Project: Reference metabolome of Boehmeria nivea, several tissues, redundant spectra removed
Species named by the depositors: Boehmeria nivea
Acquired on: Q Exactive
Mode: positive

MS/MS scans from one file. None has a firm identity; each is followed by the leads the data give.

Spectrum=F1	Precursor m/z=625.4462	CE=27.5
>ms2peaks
m/z 55.0551, intensità 23 C4H7+
m/z 67.0551, intensità 45 C5H7+
m/z 69.0706, intensità 24 C5H9+
m/z 79.0549, intensità 31 C6H7+
m/z 81.0705, intensità 42 C6H9+
m/z 91.0548, intensità 30 C7H7+
m/z 93.0705, intensità 31 C7H9+
m/z 95.0861, intensità 26 C7H11+
m/z 105.0703, intensità 28 C8H9+
m/z 107.0859, intensità 22 C8H11+
m/z 119.0858, intensità 27 C9H11+
m/z 131.0858, intensità 24 C10H11+
m/z 133.1013, intensità 19 C10H13+
m/z 143.0858, intensità 19 C11H11+
m/z 145.1013, intensità 22 C11H13+
m/z 157.1012, intensità 19 C12H13+
m/z 607.4359, intensità 44 C39H59O5+ (H2O lost)
m/z 625.4460, intensità 100 C39H61O6+ precursor
Annotation: Tentative composition C39H61O6+.

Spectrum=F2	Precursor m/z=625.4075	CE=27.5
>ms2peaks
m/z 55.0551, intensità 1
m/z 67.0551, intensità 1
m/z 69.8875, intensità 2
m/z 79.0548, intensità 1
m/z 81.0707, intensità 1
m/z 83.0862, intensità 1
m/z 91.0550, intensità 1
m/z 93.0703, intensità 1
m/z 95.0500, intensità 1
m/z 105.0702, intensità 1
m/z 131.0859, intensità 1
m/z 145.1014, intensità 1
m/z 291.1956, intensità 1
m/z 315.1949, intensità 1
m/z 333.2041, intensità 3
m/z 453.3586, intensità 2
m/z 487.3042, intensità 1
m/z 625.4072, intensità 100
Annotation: Fragments with one fitting formula: 145.1014 C11H13+, 131.0859 C10H11+, 105.0702 C8H9+, 95.0500 C6H7O+, 93.0703 C7H9+, 91.0550 C7H7+, 83.0862 C6H11+, 81.0707 C6H9+, 79.0548 C6H7+. Commonly read as 91.0550 (benzyl or tropylium), though other structures fit.

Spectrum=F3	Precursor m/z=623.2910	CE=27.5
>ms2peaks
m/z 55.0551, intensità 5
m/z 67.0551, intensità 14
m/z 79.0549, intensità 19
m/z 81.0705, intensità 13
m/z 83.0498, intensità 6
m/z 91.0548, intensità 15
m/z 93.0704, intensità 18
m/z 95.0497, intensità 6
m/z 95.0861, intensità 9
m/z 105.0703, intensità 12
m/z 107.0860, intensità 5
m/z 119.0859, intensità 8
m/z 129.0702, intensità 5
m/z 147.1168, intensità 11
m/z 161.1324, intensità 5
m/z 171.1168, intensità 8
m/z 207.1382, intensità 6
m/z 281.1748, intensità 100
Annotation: Candidate ion formulas, none certain: C28H47O15+, score 0.87; C41H39N2O4+, score 0.13. The first would be C28H46O15 as [M+H]+. Assuming C28H47O15+: fragments: 281.1748 C16H25O4+, 207.1382 C13H19O2+, 171.1168 C13H15+, 161.1324 C12H17+, 147.1168 C11H15+, 129.0702 C10H9+, 119.0859 C9H11+, 107.0860 C8H11+, 105.0703 C8H9+, 95.0861 C7H11+, 95.0497 C6H7O+, 93.0704 C7H9+, 91.0548 C7H7+, 83.0498 C5H7O+, 81.0705 C6H9+, 79.0549 C6H7+, 67.0551 C5H7+, 55.0551 C4H7+.

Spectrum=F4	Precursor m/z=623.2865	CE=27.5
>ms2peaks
m/z 67.0551, intensità 4 C5H7+
m/z 79.0550, intensità 3 C6H7+
m/z 81.0705, intensità 4 C6H9+
m/z 91.0549, intensità 4 C7H7+
m/z 93.0704, intensità 3 C7H9+
m/z 419.2252, intensità 5 C28H27N4+
m/z 431.1873, intensità 3
m/z 443.1859, intensità 3 C28H27O5+ (C8H12N4O lost)
m/z 445.2021, intensità 7 C28H29O5+ (C8H10N4O lost)
m/z 446.2113, intensità 4
m/z 447.2216, intensità 5 C31H29NO2+•
m/z 459.2165, intensità 3
m/z 476.2204, intensità 5 C27H30N3O5+ (C9H9NO lost)
m/z 477.2301, intensità 5 C30H29N4O2+ (C6H10O4 lost)
m/z 533.2557, intensità 13 C33H33N4O3+ (C3H6O3 lost)
m/z 563.2658, intensità 15 C34H35N4O4+ (C2H4O2 lost)
m/z 593.2744, intensità 4
m/z 623.2869, intensità 100 C36H39N4O6+ precursor
Annotation: Tentative composition C36H39N4O6+.

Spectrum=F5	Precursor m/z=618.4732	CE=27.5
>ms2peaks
m/z 55.0552, intensità 27 C4H7+
m/z 67.0551, intensità 36 C5H7+
m/z 79.0550, intensità 27 C6H7+
m/z 81.0706, intensità 36 C6H9+
m/z 83.0861, intensità 21 C6H11+
m/z 87.0448, intensità 68 C4H7O2+
m/z 91.0549, intensità 29 C7H7+
m/z 93.0704, intensità 38 C7H9+
m/z 95.0862, intensità 23 C7H11+
m/z 105.0703, intensità 31 C8H9+
m/z 107.0861, intensità 22 C8H11+
m/z 119.0860, intensità 37 C9H11+
m/z 133.1017, intensità 25 C10H13+
m/z 145.1014, intensità 22 C11H13+
m/z 149.0965, intensità 21 C10H13O+
m/z 257.1915, intensità 20 C18H25O+
m/z 275.2007, intensità 100 C18H27O2+
m/z 307.2272, intensità 39 C19H31O3+
Annotation: Tentative composition C37H64NO6+.

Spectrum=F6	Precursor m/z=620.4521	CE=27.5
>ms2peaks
m/z 55.0551, intensità 21 C4H7+
m/z 67.0550, intensità 30 C5H7+
m/z 79.0549, intensità 28 C6H7+
m/z 81.0705, intensità 30 C6H9+
m/z 83.0862, intensità 21 C6H11+
m/z 91.0548, intensità 32 C7H7+
m/z 93.0705, intensità 29 C7H9+
m/z 95.0496, intensità 22 C6H7O+
m/z 95.0861, intensità 19 C7H11+
m/z 105.0703, intensità 32 C8H9+
m/z 107.0859, intensità 18 C8H11+
m/z 119.0858, intensità 28 C9H11+
m/z 133.1013, intensità 20 C10H13+
m/z 145.1013, intensità 22 C11H13+
m/z 149.0961, intensità 21 C10H13O+
m/z 163.1120, intensità 19 C11H15O+
m/z 275.2006, intensità 100 C18H27O2+
m/z 293.2110, intensità 48
Annotation: Tentative composition C36H62NO7+.

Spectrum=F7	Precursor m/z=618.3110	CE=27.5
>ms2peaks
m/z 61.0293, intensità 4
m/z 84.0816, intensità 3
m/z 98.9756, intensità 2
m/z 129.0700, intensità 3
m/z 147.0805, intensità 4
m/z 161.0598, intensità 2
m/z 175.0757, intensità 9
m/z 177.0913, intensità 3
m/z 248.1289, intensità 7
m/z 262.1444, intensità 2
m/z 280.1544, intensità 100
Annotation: Candidate ion formulas, none certain: C29H48NO13+, score 0.37.

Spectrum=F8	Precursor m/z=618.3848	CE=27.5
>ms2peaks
m/z 55.0551, intensità 90 C4H7+
m/z 67.0551, intensità 100 C5H7+
m/z 79.0549, intensità 40 C6H7+
m/z 81.0706, intensità 54 C6H9+
m/z 83.0863, intensità 41 C6H11+
m/z 85.0291, intensità 30 C4H5O2+
m/z 87.0448, intensità 51 C4H7O2+
m/z 91.0548, intensità 31 C7H7+
m/z 93.0705, intensità 38 C7H9+
m/z 95.0861, intensità 32 C7H11+
m/z 97.1018, intensità 60 C7H13+
m/z 105.0703, intensità 25 C8H9+
m/z 107.0861, intensità 40 C8H11+
m/z 109.1016, intensità 64 C8H13+
m/z 119.0859, intensità 33 C9H11+
m/z 125.0965, intensità 58 C8H13O+
m/z 163.1118, intensità 25 C11H15O+
m/z 173.1176, intensità 43 C9H17O3+
Annotation: Ion C31H56NO11+, likely [M+NH4]+ of C31H52O11; structure open.

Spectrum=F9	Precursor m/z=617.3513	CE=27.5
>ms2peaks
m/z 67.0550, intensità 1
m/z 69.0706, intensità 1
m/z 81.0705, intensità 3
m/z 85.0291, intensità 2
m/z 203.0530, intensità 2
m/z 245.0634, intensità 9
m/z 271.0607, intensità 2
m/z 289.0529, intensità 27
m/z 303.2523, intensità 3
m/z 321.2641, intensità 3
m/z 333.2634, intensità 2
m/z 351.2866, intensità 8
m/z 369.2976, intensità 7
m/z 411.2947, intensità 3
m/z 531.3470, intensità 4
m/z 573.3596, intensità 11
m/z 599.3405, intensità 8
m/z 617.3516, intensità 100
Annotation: Fragments with one fitting formula: 85.0291 C4H5O2+, 81.0705 C6H9+.

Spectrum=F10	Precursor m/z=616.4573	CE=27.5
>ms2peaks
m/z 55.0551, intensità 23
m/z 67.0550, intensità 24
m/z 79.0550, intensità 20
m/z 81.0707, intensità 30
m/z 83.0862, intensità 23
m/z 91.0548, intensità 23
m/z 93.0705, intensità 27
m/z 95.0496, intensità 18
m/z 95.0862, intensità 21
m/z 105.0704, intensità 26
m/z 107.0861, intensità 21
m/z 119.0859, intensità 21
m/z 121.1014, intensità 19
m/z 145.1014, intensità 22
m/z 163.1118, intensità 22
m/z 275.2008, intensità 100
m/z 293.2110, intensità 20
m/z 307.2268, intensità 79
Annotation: Candidate ion formulas, none certain: C37H62NO6+, score 0.79. Assuming C37H62NO6+: assigned ions: 307.2268 C19H31O3+, 293.2110 C18H29O3+, 275.2008 C18H27O2+, 163.1118 C11H15O+, 145.1014 C11H13+, 121.1014 C9H13+, 119.0859 C9H11+, 107.0861 C8H11+, 105.0704 C8H9+, 95.0862 C7H11+, 95.0496 C6H7O+, 93.0705 C7H9+, 91.0548 C7H7+, 83.0862 C6H11+, 81.0707 C6H9+, 79.0550 C6H7+, 67.0550 C5H7+, 55.0551 C4H7+.

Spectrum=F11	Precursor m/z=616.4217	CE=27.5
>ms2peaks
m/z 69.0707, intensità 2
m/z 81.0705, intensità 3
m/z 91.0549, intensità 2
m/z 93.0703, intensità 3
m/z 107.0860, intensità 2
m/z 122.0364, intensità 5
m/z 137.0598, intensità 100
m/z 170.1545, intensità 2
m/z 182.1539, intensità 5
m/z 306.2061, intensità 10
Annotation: Candidate ion formulas, none certain: C36H58NO7+, score 0.50. Assuming C36H58NO7+: peaks explained: 182.1539 C11H20NO+, 137.0598 C8H9O2+.

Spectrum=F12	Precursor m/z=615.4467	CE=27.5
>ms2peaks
m/z 67.0551, intensità 10 C5H7+
m/z 81.0706, intensità 11 C6H9+
m/z 93.0704, intensità 8 C7H9+
m/z 95.0861, intensità 9 C7H11+
m/z 105.0703, intensità 8 C8H9+
m/z 107.0861, intensità 7 C8H11+
m/z 119.0857, intensità 7 C9H11+
m/z 121.1014, intensità 10 C9H13+
m/z 133.1014, intensità 7 C10H13+
m/z 167.1067, intensità 8 C10H15O2+
m/z 299.1847, intensità 8
m/z 301.2007, intensità 25
m/z 317.1964, intensità 34 C16H29O6+
m/z 319.2119, intensità 100 C16H31O6+
m/z 321.2275, intensità 8 C16H33O6+
m/z 337.2228, intensità 51 C16H33O7+
m/z 342.2279, intensità 17
m/z 579.4262, intensità 36 C34H59O7+ (2 H2O lost)
Annotation: Tentative composition C34H63O9+.

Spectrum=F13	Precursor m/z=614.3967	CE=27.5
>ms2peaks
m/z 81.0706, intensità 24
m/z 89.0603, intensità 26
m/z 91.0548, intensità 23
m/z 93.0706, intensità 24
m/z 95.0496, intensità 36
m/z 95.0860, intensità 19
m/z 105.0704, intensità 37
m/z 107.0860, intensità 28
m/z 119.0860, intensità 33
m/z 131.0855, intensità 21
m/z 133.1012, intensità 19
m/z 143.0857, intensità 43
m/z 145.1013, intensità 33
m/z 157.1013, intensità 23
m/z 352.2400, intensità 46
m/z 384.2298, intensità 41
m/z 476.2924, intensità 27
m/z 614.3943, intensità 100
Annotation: Fragments with one fitting formula: 157.1013 C12H13+, 145.1013 C11H13+, 143.0857 C11H11+, 133.1012 C10H13+, 131.0855 C10H11+, 119.0860 C9H11+, 107.0860 C8H11+, 105.0704 C8H9+, 95.0860 C7H11+, 95.0496 C6H7O+, 93.0706 C7H9+, 91.0548 C7H7+, 89.0603 C4H9O2+, 81.0706 C6H9+. Commonly read as 91.0548 (benzyl or tropylium), 89.0603 (polyethylene glycol unit), though other structures fit.

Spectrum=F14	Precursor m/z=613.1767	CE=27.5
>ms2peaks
m/z 68.9980, intensità 7 C3HO2+
m/z 121.0287, intensità 100 C7H5O2+
m/z 163.0390, intensità 20 C9H7O3+
m/z 207.0290, intensità 9 C10H7O5+
m/z 217.0497, intensità 8 C12H9O4+
m/z 219.0291, intensità 10 C11H7O5+
m/z 231.0292, intensità 11 C12H7O5+
m/z 261.0392, intensità 11 C13H9O6+
m/z 273.0397, intensità 8 C14H9O6+
m/z 285.0388, intensità 7
m/z 295.0588, intensità 7
m/z 325.0702, intensità 7
m/z 339.0738, intensità 9
m/z 409.0910, intensità 8
m/z 441.1035, intensità 9 C19H21O12+ (C8H12O4 lost)
m/z 457.1134, intensità 16
m/z 481.1117, intensità 7
m/z 511.1240, intensità 9 C26H23O11+ (CH10O5 lost)
Annotation: Tentatively O=C(CC(=O)c1c(O)c(C2OC(CO)C(O)C(O)C2O)c(O)c(C2OC(CO)C(O)C(O)C2O)c1O)c1ccc(O)cc1 or a related isomer (C27H32O16, [M+H]+).
Candidates for C27H32O16 [M+H]+, with the chance of each: O=C(CC(=O)c1c(O)c(C2OC(CO)C(O)C(O)C2O)c(O)c(C2OC(CO)C(O)C(O)C2O)c1O)c1ccc(O)cc1: 0.38; O=C1CC(O)(c2ccc(O)cc2)Oc2c1c(O)c(C1OC(CO)C(O)C(O)C1O)c(O)c2C1OC(CO)C(O)C(O)C1O: 0.13; not listed: 0.49

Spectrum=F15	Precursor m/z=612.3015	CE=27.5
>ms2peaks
m/z 69.0707, intensità 14 C5H9+
m/z 79.0549, intensità 5 C6H7+
m/z 91.0549, intensità 13 C7H7+
m/z 97.0653, intensità 49 C6H9O+
m/z 119.0494, intensità 10 C8H7O+
m/z 137.0598, intensità 100 C8H9O2+
m/z 163.0392, intensità 2
m/z 189.0906, intensità 3
m/z 233.1172, intensità 84 C14H17O3+
m/z 250.1438, intensità 90 C14H20NO3+
m/z 612.2971, intensità 3 C30H46NO12+ precursor
Annotation: Tentative composition C30H46NO12+.
